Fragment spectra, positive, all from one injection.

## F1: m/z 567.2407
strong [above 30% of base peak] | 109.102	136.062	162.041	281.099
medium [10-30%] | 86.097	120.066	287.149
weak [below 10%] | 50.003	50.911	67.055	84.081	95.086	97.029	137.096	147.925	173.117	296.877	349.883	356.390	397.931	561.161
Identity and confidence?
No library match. Formula: undetermined. Small ions: 136.062 C5H6N5+, 120.066 C4H10NO3+, 109.102 C8H13+, 95.086 C7H11+, 86.097 C5H12N+, 84.081 C5H10N+, 67.055 C5H7+. Retention 9.0 min.

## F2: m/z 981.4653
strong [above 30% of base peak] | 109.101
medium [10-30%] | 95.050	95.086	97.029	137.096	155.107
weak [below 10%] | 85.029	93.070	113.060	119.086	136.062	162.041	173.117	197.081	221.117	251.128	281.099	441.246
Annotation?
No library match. Formula: undetermined. Small ions: 113.060 C6H9O2+, 109.101 C8H13+, 97.029 C5H5O2+, 95.086 C7H11+, 95.050 C6H7O+, 93.070 C7H9+, 85.029 C4H5O2+. Retention 10.6 min.

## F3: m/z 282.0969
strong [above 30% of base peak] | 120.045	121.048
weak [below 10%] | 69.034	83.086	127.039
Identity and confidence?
Tentative composition C13H16NO6+. Retention 10.7 min.

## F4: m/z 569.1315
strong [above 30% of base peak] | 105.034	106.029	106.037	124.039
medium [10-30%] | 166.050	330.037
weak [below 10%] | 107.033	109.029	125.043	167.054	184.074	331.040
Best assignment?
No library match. Formula: undetermined. Small ions: 124.039 C6H6NO2+, 109.029 C6H5O2+. Retention 10.8 min.

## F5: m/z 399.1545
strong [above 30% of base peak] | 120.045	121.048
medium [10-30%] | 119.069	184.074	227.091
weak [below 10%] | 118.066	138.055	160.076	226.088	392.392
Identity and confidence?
[M+H]+ of C21H22N2O6; best candidate, uncertain: Nc1ccccc1C(=O)OCC1OC(n2ccc3ccccc32)C(O)C(O)C1O. Confidence 0.61. Retention 11.1 min.
Annotated peaks: 118.066 C8H8N+; 120.045 C7H6NO+; 138.055 C7H8NO2+; 160.076 C10H10NO+; 184.074 C9H12O4+•
Candidates for C21H22N2O6 [M+H]+, with the chance of each: Nc1ccccc1C(=O)OCC1OC(n2ccc3ccccc32)C(O)C(O)C1O: 61%; not listed: 39%

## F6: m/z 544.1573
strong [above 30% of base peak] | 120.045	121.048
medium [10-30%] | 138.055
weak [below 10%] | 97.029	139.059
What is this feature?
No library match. Formula: undetermined. Small ions: 138.055 C7H8NO2+, 97.029 C5H5O2+. Retention 11.2 min.

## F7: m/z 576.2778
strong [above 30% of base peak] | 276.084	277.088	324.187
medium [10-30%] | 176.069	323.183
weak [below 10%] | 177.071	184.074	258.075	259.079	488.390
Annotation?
Ion C28H43NNaO10+, likely [M+Na]+ of C28H43NO10; structure open. Class: Fatty Acyls. Confidence 0.86. Retention 11.6 min.
Annotated peaks: 176.069 C8H11NNaO2+; 177.071 C14H9+; 184.074 C10H11NNaO+; 258.075 C12H13NNaO4+; 259.079 C9H16NaO7+; 276.084 C12H15NNaO5+; 323.183 C16H28NaO5+

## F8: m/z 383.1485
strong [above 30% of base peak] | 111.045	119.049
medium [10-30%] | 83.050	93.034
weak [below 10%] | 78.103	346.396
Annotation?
Ion C22H23O6+, likely [M+H]+ of C22H22O6; structure open. Confidence 0.87. Retention 11.7 min.
Annotated peaks: 83.050 C5H7O+; 93.034 C6H5O+; 111.045 C6H7O2+; 119.049 C8H7O+
Candidates, with the chance of each: Cc1ccc(C(=O)OC2COC3C(OC(=O)c4ccc(C)cc4)COC23)cc1 as [M+H]+: 41%; Cc1ccc(C(=O)OC2OC3COC(c4ccc(C)cc4)OC3C(O)C2O)cc1 as [M+H-H2O]+: 4%; Cc1ccccc1C(=O)OC1COC2C(OC(=O)c3ccccc3C)COC12 as [M+H]+: 4%; Cc1ccc(C(=O)OC2COC3C2OC2OC(c4ccc(C)cc4)OC23)cc1 as [M+H]+ (in silico): 3%; not listed: 48%

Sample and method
Source: Caenorhabditis elegans
Mass spectrometer: Q Exactive HF
Study design: Comparative metabolomics of C. elegans mutants lacking lysosome-related organelles (glo-1) or carboxylesterases (cest genes) against wild type, to find which modular ascarosides and glucosides depend on them. Worm body (endo) and spent medium (exo) extracts were analysed.
This injection: method: MS2 acquisition: inc2; material: worm body (endo-metabolome); genotype: wild type (N2)
Study: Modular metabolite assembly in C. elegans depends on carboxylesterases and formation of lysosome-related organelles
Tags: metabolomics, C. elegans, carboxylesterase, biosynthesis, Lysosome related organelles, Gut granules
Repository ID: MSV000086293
